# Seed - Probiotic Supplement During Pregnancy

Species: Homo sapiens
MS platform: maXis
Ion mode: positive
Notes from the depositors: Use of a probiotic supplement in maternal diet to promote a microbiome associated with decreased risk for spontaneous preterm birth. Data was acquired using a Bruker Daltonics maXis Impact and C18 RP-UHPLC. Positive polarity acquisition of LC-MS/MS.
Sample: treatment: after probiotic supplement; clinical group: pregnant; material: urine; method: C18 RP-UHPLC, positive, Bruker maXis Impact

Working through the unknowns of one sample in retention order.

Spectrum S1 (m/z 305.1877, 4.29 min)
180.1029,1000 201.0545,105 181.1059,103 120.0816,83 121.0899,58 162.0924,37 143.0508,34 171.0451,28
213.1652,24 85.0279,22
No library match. Tentative formulas, best first: C17H25N2O3+, score 0.40. By mass alone: 120.0816 C8H10N+.

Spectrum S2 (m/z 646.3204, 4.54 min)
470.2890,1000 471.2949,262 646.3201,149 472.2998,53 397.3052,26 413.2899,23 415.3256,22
C32H49NNaO11+; most likely C32H49NO11 as [M+Na]+. No structure assigned. Another ion of the same compound would help confirm this. Estimated probability 0.73.
Fragment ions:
- 470.2890 = C26H41NNaO5+ (loss of C6H8O6)
- 646.3201 = C32H49NNaO11+ (precursor)

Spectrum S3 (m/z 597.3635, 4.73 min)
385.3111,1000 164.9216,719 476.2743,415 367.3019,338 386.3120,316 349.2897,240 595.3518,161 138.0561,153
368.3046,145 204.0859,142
Ion formula probably C32H53O10+. Another ion of the same compound would help confirm this.

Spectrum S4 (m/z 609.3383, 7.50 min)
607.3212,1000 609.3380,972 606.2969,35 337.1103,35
Ion formula probably C34H48NaO8+. What was isolated is the M+2 isotope of that ion. Estimated probability 0.52.
